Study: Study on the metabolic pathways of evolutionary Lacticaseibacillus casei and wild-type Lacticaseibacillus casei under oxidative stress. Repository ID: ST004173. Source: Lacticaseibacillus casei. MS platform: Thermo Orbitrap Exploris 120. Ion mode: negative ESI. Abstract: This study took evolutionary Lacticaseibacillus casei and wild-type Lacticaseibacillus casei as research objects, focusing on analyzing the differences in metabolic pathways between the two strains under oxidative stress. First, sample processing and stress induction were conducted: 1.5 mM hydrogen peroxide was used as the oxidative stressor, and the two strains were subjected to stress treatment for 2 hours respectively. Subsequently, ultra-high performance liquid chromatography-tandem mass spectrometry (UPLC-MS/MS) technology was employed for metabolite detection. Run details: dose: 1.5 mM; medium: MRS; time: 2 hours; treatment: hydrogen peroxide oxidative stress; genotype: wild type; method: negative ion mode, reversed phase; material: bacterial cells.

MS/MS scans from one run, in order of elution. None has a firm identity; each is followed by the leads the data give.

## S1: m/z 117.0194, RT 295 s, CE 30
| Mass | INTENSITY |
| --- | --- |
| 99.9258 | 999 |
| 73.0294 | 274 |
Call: Composition C4H5O4-; not identified further. The spectrum may be mixed.

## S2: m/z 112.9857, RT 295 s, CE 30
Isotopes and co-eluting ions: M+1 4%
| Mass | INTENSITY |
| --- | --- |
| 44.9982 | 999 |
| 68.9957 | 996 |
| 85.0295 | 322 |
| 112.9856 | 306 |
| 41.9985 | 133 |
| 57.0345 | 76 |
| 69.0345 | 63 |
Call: Composition C2F3O2-; not identified further.

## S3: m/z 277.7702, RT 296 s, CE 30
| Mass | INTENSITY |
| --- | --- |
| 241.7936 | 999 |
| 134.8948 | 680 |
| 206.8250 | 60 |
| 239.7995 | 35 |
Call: Likely inorganic or metal-containing ion. Estimated probability 0.80.

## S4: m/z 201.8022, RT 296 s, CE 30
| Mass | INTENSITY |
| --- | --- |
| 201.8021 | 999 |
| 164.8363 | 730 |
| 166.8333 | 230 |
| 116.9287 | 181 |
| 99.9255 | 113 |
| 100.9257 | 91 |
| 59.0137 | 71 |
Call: Likely inorganic or metal-containing ion. Estimated probability 0.80.

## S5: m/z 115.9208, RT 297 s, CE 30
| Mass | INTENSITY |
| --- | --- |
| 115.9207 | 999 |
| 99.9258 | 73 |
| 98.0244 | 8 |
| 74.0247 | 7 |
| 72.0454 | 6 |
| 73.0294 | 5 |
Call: No annotation.

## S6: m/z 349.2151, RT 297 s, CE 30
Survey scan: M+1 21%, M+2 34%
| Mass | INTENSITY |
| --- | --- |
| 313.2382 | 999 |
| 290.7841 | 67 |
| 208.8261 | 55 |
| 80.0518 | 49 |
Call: C18H34ClO4-; most likely C18H34O4 as [M+Cl]-. No structure assigned. Likely class: Fatty Acyls. Estimated probability 0.80.
Peaks: m/z 313.2382 C18H33O4- (loss of HCl)

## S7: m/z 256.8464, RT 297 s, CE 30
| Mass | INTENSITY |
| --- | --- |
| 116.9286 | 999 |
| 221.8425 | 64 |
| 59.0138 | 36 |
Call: Likely inorganic or metal-containing ion. Estimated probability 0.80.

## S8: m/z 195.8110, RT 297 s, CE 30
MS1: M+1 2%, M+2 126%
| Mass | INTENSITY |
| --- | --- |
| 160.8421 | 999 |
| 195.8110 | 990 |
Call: Likely inorganic or metal-containing ion. Estimated probability 0.80.

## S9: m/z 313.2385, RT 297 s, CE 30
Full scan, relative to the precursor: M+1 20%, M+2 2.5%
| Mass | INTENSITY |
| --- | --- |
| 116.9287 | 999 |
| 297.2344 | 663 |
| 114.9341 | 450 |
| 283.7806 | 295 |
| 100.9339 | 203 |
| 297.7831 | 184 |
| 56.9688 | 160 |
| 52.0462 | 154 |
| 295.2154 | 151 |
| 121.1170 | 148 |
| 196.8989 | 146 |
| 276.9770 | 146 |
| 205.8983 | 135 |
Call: Composition C18H33O4-; not identified further. This scan alone may not settle the call. Some main peaks are unassigned, so the spectrum may be mixed.

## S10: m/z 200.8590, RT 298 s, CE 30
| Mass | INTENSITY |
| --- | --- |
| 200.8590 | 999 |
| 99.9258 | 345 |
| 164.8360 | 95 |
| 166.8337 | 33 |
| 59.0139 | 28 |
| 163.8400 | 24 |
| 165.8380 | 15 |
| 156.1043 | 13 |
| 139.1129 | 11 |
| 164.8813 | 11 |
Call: Likely inorganic or metal-containing ion. Estimated probability 0.80.

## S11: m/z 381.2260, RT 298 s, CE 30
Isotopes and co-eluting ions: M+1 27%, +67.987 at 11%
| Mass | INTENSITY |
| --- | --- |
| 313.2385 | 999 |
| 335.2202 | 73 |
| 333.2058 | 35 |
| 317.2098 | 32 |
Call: Ion formula probably C19H34NaO6-. Another ion of the same compound would help confirm this. Estimated probability 0.84.
Peaks: m/z 335.2202 C18H32NaO4- (loss of CH2O2); m/z 313.2385 C18H33O4- (loss of CHNaO2)

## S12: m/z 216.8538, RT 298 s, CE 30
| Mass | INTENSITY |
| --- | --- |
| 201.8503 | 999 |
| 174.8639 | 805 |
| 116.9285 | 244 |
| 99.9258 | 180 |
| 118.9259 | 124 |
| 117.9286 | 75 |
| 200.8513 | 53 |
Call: Likely inorganic or metal-containing ion. Estimated probability 0.80.

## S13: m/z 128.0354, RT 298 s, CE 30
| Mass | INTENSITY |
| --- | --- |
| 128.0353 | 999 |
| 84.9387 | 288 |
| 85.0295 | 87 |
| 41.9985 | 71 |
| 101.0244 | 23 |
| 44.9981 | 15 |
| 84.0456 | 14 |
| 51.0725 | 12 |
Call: Composition C5H6NO3-; not identified further.

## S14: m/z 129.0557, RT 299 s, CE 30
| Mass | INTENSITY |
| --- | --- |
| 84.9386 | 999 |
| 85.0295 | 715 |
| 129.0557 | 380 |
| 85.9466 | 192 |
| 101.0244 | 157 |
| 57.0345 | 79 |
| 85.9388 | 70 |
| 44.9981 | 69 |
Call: Composition C6H9O3-; not identified further. The spectrum may be mixed.

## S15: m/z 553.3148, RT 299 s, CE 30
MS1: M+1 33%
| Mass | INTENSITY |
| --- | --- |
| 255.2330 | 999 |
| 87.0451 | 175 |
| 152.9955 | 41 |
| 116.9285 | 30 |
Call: Ion formula probably C26H50O10P-.
Peaks: m/z 255.2330 C16H31O2-; m/z 152.9955 C3H6O5P-; m/z 87.0451 C4H7O2-

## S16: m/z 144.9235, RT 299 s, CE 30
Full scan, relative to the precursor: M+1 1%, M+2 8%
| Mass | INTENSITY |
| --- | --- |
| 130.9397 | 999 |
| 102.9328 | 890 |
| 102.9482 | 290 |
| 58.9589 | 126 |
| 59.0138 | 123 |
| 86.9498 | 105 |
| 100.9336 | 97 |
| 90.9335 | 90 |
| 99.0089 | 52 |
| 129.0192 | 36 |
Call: Likely inorganic or metal-containing ion. Estimated probability 0.80.

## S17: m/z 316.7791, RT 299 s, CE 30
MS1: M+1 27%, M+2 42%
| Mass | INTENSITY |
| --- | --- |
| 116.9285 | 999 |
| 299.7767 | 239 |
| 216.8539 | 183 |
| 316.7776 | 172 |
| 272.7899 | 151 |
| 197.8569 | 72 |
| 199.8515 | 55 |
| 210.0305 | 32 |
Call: Likely inorganic or metal-containing ion. Estimated probability 0.80.

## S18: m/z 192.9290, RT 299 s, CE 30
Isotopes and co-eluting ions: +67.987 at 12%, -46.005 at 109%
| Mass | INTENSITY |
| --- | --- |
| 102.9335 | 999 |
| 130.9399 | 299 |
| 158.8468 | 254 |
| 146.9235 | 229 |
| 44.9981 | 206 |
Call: Likely inorganic or metal-containing ion. Estimated probability 0.80.

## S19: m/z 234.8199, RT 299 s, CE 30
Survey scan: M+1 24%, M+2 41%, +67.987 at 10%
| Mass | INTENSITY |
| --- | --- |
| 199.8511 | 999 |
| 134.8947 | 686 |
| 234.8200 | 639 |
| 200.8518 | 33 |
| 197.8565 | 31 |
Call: Likely inorganic or metal-containing ion. Estimated probability 0.80.

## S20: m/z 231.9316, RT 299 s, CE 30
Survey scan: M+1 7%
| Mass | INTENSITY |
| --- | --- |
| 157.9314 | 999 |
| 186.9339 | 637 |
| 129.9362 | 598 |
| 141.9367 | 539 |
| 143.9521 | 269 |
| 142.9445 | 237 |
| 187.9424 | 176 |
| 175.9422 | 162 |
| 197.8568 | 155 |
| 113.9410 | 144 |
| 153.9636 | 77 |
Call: Likely inorganic or metal-containing ion. Estimated probability 0.80.

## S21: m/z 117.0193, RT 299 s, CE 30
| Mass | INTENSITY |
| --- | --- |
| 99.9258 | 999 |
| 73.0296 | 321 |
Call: Composition C4H5O4-; not identified further. The spectrum may be mixed.

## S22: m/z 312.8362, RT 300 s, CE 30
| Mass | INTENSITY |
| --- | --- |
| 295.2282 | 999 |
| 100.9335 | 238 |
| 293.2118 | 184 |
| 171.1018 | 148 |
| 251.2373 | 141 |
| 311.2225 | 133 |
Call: Likely inorganic or metal-containing ion. This scan alone may not settle the call. Estimated probability 0.78. The spectrum may be mixed.

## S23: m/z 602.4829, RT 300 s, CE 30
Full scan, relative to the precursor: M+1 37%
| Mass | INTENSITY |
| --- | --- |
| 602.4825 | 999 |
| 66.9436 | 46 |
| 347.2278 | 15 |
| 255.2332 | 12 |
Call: Ion formula probably C34H68NO5S-.

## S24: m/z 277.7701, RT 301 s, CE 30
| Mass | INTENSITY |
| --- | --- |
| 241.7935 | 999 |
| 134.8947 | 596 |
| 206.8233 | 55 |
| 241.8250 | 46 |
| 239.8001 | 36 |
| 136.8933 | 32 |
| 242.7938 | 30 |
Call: Likely inorganic or metal-containing ion. Estimated probability 0.80.

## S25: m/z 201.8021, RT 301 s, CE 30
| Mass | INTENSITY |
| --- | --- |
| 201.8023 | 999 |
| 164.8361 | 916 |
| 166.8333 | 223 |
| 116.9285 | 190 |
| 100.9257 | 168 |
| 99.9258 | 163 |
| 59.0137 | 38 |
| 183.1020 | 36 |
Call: Likely inorganic or metal-containing ion. Estimated probability 0.80.

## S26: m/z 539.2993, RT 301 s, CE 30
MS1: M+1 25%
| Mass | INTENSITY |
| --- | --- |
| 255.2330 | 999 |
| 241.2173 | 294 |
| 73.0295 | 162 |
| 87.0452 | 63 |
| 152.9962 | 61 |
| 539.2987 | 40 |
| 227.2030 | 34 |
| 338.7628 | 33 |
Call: C25H48O10P-; most likely C25H49O10P as [M-H]-. No structure assigned. Likely class: Glycerophospholipids. Estimated probability 0.93.
Peaks: m/z 539.2987 C25H48O10P- precursor; m/z 255.2330 C16H31O2-; m/z 241.2173 C15H29O2-; m/z 152.9962 C3H6O5P-; m/z 87.0452 C4H7O2-; m/z 73.0295 C3H5O2-

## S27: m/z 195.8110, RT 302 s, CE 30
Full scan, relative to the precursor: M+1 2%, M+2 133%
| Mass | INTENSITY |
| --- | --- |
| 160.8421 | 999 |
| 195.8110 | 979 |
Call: Likely inorganic or metal-containing ion. This scan alone may not settle the call. Estimated probability 0.77.

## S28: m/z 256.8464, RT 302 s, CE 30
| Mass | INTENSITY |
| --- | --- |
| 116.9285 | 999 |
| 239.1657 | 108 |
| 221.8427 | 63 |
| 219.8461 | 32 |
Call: Likely inorganic or metal-containing ion. Estimated probability 0.80.

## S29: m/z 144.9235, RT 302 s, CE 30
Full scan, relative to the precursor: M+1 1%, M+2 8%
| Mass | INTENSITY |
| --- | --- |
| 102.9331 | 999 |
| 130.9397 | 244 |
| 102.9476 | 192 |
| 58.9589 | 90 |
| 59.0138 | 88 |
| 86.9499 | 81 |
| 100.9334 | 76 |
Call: Likely inorganic or metal-containing ion. Estimated probability 0.80.
